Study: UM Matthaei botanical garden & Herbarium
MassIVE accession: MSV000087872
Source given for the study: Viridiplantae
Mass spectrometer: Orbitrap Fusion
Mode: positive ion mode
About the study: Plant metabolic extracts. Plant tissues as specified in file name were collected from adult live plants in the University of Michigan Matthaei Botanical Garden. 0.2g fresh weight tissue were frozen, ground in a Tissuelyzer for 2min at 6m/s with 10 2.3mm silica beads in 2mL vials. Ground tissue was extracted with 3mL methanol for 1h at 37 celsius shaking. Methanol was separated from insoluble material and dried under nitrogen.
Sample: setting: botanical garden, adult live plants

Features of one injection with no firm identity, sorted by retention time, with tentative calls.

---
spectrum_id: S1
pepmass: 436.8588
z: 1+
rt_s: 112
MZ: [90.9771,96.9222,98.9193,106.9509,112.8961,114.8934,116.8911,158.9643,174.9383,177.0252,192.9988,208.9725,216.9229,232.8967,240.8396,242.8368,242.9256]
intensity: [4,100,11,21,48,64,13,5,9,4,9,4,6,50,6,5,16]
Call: Reads as inorganic or metal-containing ion. Confidence 0.80.

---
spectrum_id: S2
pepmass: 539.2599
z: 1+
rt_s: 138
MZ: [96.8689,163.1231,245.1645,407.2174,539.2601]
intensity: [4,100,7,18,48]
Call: Formula candidates: C26H39N2O10+ (score 0.43, explains 63%). Mass differences fit C5H8O4 to 407.2174. Small ions: 163.1231 C10H15N2+.

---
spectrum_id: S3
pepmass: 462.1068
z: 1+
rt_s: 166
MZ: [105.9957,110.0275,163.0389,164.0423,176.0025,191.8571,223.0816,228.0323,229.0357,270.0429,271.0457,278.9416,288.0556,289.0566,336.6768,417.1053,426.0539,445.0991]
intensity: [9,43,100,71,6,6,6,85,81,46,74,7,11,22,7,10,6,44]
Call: Likely formula C18H23NO11S ([M+H]+, ion C18H24NO11S+). This scan alone may not settle the call. Confidence 0.88.
Peaks:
  105.9957 C2H4NO2S+
  110.0275 C2H8NO2S+
  163.0389 C9H7O3+
  223.0816 C8H15O7+
  228.0323 C9H10NO4S+
  270.0429 C11H12NO5S+
  271.0457 C11H11O8+
  288.0556 C7H14NO11+
  289.0566 C11H13O9+

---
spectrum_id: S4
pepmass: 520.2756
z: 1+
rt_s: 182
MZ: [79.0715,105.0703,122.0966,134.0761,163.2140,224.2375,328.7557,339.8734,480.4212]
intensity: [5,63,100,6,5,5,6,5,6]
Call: Formula candidates: C24H42NO11+ (score 0.62, explains 59%). If right, neutral C24H38O11, [M+NH4]+. Assuming C24H42NO11+: fragment formulas: 224.2375 C15H30N+, 105.0703 C8H9+.

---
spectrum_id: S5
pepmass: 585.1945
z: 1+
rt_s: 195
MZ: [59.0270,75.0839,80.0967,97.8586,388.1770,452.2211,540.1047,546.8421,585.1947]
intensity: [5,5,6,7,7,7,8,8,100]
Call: Ion formula C25H38KO13+; adduct and structure open. Another ion of the same compound would help confirm this.

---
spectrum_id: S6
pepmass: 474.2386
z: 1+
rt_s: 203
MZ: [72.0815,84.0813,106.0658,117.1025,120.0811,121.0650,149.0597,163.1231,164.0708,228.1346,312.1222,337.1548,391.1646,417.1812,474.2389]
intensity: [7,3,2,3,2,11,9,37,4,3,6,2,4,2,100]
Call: Small ions: 163.1231 C10H15N2+, 121.0650 C8H9O+, 117.1025 C5H13N2O+, 84.0813 C5H10N+.

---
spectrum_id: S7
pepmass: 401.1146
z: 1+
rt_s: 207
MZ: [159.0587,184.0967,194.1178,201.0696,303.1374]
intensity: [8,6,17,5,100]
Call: Tentatively S-acetylphosphopantotheine, CC(=O)SCCNC(=O)CCNC(=O)C(O)C(C)(C)COP(=O)(O)O (C13H25N2O8PS, [M+H]+). Class: Carboxylic acids and derivatives. Confidence 0.64.
Peaks:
  159.0587 C6H11N2OS+
  184.0967 C9H14NO3+
  194.1178 C11H16NO2+
  201.0696 C8H13N2O2S+
  303.1374 C13H23N2O4S+ (H3PO4 lost)
Possible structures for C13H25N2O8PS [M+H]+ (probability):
  S-acetylphosphopantotheine, CC(=O)SCCNC(=O)CCNC(=O)C(O)C(C)(C)COP(=O)(O)O: 0.64
  none of these: 0.36

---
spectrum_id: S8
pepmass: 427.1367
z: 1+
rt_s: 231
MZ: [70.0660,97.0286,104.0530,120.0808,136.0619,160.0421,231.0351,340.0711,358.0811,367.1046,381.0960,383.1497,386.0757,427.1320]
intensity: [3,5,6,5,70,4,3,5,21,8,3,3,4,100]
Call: Small ions: 136.0619 C5H6N5+, 120.0808 C8H10N+, 97.0286 C5H5O2+.
